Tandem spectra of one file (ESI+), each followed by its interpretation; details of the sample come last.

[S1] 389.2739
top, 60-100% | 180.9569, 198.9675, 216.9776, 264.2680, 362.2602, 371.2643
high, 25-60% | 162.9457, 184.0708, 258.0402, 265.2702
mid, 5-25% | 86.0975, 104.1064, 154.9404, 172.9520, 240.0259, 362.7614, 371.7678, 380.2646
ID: Mass differences fit H2O to 371.2643. No confident formula. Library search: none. tR 8.1 min.

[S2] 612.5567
top, 60-100% | 255.2312 [C16H31O2+], 283.2626 [C18H35O2+]
high, 25-60% | 612.5568 [C37H74NO5+ precursor]
mid, 5-25% | 227.2014 [C14H27O2+], 256.2342, 284.2658, 311.2939 [C20H39O2+]
low, 0-5% | 610.0714, 610.4049
ID: C37H74NO5+; most likely C37H74NO5 as [M]+. No structure assigned. A better scan would help confirm this. tR 9.6 min.
Ranked candidates for C37H74NO5 [M]+: CCCCCCCCCCCCCCCC(=O)OCC[N+](C)(CCO)CCOC(=O)CCCCCCCCCCCCC (in silico) (0.15) | not listed (0.85)

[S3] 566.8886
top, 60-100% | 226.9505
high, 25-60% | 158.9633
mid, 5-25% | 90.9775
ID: Reads as inorganic or metal-containing ion. tR 10.0 min.

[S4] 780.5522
top, 60-100% | 184.0727
high, 25-60% | 146.9813 [C2H5NaO4P+], 597.4861, 780.5522 [C42H80NNaO8P+ precursor]
mid, 5-25% | 86.0968 [C5H12N+], 575.5045, 576.5072, 598.4893, 721.4791 [C39H71NaO8P+ (C3H9N lost)], 722.4822
low, 0-5% | 164.9919, 185.0761
ID: Tentative composition C42H80NNaO8P+. Class: Glycerophospholipids. tR 9.3 min.

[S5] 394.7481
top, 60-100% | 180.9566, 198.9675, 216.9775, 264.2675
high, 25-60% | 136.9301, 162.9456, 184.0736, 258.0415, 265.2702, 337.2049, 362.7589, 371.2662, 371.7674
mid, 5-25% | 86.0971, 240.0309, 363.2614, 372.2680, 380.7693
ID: No confident formula. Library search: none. tR 8.2 min.

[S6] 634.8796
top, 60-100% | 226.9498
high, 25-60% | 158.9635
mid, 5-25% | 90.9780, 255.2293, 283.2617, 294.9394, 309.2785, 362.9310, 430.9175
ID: Reads as inorganic or metal-containing ion. tR 10.2 min.

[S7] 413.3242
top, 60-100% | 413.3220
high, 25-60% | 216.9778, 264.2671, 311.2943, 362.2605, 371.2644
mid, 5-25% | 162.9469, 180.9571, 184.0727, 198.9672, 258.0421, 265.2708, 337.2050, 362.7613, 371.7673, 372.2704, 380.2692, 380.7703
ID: No confident formula. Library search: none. tR 8.0 min.

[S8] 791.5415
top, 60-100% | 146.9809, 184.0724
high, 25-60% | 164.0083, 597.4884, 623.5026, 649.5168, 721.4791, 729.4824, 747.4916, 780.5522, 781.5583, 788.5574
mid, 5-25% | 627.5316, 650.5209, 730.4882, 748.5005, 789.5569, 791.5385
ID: Tentative composition C45H77NO8P+. The selected precursor is its M+1 isotope peak. tR 9.7 min.

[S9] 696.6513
top, 60-100% | 311.2951 [C20H39O2+]
high, 25-60% | 696.6524 [C43H86NO5+ precursor]
mid, 5-25% | 184.0750, 312.2983
ID: Tentative composition C43H86NO5+. tR 8.6 min.
Ranked candidates for C43H86NO5 [M]+: 2-hydroxyethyl-methyl-bis(2-octadecanoyloxyethyl)azanium, CCCCCCCCCCCCCCCCCC(=O)OCC[N+](C)(CCO)CCOC(=O)CCCCCCCCCCCCCCCCC (0.48) | not listed (0.52)

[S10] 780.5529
top, 60-100% | 184.0725
high, 25-60% | 146.9816 [C2H5NaO4P+], 597.4869, 721.4755 [C39H71NaO8P+ (C3H9N lost)], 780.5506 [C42H80NNaO8P+ precursor]
mid, 5-25% | 575.5009, 576.5074, 598.4846, 722.4773
low, 0-5% | 86.0981, 164.9896, 185.0765, 599.4888
ID: Tentative composition C42H80NNaO8P+. tR 10.2 min.

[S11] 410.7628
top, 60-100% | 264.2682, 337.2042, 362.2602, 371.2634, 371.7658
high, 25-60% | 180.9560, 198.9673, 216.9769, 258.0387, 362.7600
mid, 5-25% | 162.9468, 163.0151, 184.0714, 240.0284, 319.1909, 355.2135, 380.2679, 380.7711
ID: Mass differences fit CH4S to 362.7600. No confident formula. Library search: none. tR 8.1 min.

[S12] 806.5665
top, 60-100% | 146.9811 [C2H5NaO4P+], 623.5010, 806.5677 [C44H82NNaO8P+ precursor]
high, 25-60% | 184.0728, 747.4941 [C41H73NaO8P+ (C3H9N lost)], 748.4966
mid, 5-25% | 86.0970 [C5H12N+], 164.9919 [C2H7NaO5P+], 601.5200, 602.5211, 621.4860, 624.5049, 625.5101, 745.4806, 749.4999, 804.5505
low, 0-5% | 622.4896, 746.4792
ID: Tentative composition C44H82NNaO8P+. tR 9.6 min.

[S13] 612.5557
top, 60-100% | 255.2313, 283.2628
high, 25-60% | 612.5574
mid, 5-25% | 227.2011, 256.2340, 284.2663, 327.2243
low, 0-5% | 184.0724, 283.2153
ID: Formula candidates: C37H74NO5+ 0.69. If C37H74NO5+: peaks explained: 283.2628 C18H35O2+, 255.2313 C16H31O2+, 227.2011 C14H27O2+. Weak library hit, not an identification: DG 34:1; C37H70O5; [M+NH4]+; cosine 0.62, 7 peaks. tR 8.5 min.

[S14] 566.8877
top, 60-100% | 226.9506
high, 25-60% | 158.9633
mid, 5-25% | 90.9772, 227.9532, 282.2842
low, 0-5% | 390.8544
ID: Reads as inorganic or metal-containing ion. tR 10.1 min.

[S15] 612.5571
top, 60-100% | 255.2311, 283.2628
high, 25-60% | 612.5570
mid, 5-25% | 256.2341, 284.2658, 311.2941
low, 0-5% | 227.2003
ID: Formula candidates: C37H74NO5+ 0.60. If C37H74NO5+: fragment formulas: 311.2941 C20H39O2+, 283.2628 C18H35O2+, 255.2311 C16H31O2+, 227.2003 C14H27O2+. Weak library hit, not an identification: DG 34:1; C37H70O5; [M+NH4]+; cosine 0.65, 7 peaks. tR 9.0 min.

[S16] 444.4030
top, 60-100% | 311.2940 [C20H39O2+ (C6H15NO2 lost)]
high, 25-60% | 312.2982
mid, 5-25% | 444.4065 [C26H54NO4+ precursor]
low, 0-5% | 184.0717
ID: Tentative composition C26H54NO4+. A better scan would help confirm this. tR 8.1 min.

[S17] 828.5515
top, 60-100% | 184.0726, 645.4857, 769.4770 [C43H71NaO8P+ (C3H9N lost)], 828.5518 [C46H80NNaO8P+ precursor]
high, 25-60% | 146.9813 [C2H5NaO4P+], 646.4901, 770.4814
mid, 5-25% | 86.0967 [C5H12N+], 164.9918 [C2H7NaO5P+], 185.0732, 623.5038, 624.5077, 647.4943, 771.4847, 826.5953
low, 0-5% | 441.2415, 642.5180
ID: Tentative composition C46H80NNaO8P+. tR 8.3 min.

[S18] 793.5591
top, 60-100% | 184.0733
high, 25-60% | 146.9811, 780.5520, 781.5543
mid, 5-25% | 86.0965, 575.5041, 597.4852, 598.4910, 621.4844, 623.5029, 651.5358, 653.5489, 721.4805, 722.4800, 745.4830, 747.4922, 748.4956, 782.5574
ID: Tentative composition C45H79NO8P+. The selected precursor is its M+1 isotope peak. tR 9.4 min.

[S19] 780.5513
top, 60-100% | 146.9813 [C2H5NaO4P+], 184.0726, 780.5519 [C42H80NNaO8P+ precursor]
high, 25-60% | 575.5044, 597.4856, 721.4781 [C39H71NaO8P+ (C3H9N lost)], 722.4812
mid, 5-25% | 86.0963 [C5H12N+], 164.9916 [C2H7NaO5P+], 576.5068, 598.4879, 599.4911, 723.4841
low, 0-5% | 185.0759, 465.2369 [C23H39NaO6P+]
ID: Tentative composition C42H80NNaO8P+. Class: Glycerophospholipids. tR 9.8 min.

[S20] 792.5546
top, 60-100% | 184.0728 [C5H15NO4P+]
high, 25-60% | 651.5365 [C43H71O4+ (C2H8NO4P lost)]
mid, 5-25% | 146.9808, 185.0763, 621.4876, 622.4872, 652.5396 [C39H75NO4P+ (C6H4O4 lost)], 653.5447, 728.5169 [C40H75NO8P+ (C5H4 lost)], 745.4825, 754.5378 [C42H77NO8P+ (C3H2 lost)], 780.5570, 782.5674, 790.5644
low, 0-5% | 86.0971 [C5H12N+], 695.4662, 721.4789 [C41H70O8P+ (C4H9N lost)], 746.4879
ID: Tentative composition C45H79NO8P+. Class: Glycerophospholipids. A better scan would help confirm this. tR 9.1 min.

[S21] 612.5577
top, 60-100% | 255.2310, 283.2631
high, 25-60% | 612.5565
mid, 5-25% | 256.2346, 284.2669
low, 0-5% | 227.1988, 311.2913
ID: No confident formula. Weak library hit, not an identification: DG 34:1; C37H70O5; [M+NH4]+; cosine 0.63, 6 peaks. tR 10.1 min.

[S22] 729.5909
top, 60-100% | 184.0726 [C5H15NO4P+]
mid, 5-25% | 146.9807, 185.0758, 543.4931, 544.5060 [C36H66NO2+ (C5H16NO4P lost)], 545.5092, 667.4895, 668.4987, 669.5016, 726.5598, 727.5750
low, 0-5% | 542.4899
ID: Tentatively the lipid SM 36:2;O2 (C41H81N2O6P, [M+H]+). tR 8.6 min.

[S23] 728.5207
top, 60-100% | 146.9813 [C2H5NaO4P+], 184.0726
high, 25-60% | 523.4723, 544.5049, 545.4537, 668.4980 [C36H72NNaO6P+ (C2H4O2 lost)], 669.4478 [C35H67NaO8P+ (C3H9N lost)], 728.5198 [C38H76NNaO8P+ precursor]
mid, 5-25% | 86.0966 [C5H12N+], 524.4767, 542.4890, 543.4958 [C33H67O5+ (C5H9NNaO3P lost)], 545.5068, 546.4592, 666.4829, 669.5016, 670.4512, 725.5584
ID: Tentative composition C38H76NNaO8P+. Class: Glycerophospholipids. tR 8.8 min.

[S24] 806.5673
top, 60-100% | 146.9813 [C2H5NaO4P+], 184.0734, 623.5010, 747.4935 [C41H73NaO8P+ (C3H9N lost)], 806.5677 [C44H82NNaO8P+ precursor]
high, 25-60% | 601.5183, 624.5035, 748.4977
mid, 5-25% | 86.0968 [C5H12N+], 164.9911 [C2H7NaO5P+], 602.5223, 621.4836, 625.5090, 745.4789, 749.5040, 780.5483, 804.5512
low, 0-5% | 147.9856
ID: Tentative composition C44H82NNaO8P+. Class: Glycerophospholipids. tR 10.1 min.

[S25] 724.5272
top, 60-100% | 146.9815, 361.2737 [C23H37O3+], 542.4923 [C36H64NO2+ (C5H11O5P lost)], 544.5079 [C36H66NO2+ (C5H9O5P lost)], 666.4849 [C38H69NO6P+ (C3H6O lost)], 668.4991 [C38H71NO6P+ (C3H4O lost)]
high, 25-60% | 184.0736 [C5H15NO4P+], 362.2782, 545.4565 [C35H61O4+ (C6H14NO3P lost)], 669.4473
mid, 5-25% | 86.0965 [C5H12N+], 364.2598 [C18H39NO4P+], 523.4698 [C33H63O4+], 543.4915, 545.5102, 583.5099 [C39H67O3+ (C2H8NO4P lost)], 667.4903, 669.4999
ID: Tentative composition C41H75NO7P+. tR 8.8 min.

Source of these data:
Species: Mus musculus
MS platform: impact
Preparation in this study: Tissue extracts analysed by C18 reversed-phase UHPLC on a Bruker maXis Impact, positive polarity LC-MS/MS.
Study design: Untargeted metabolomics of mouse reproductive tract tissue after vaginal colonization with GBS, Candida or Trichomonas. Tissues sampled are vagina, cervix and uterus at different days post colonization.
Method: C18 RP-UHPLC positive maXis Impact
Material: cervix
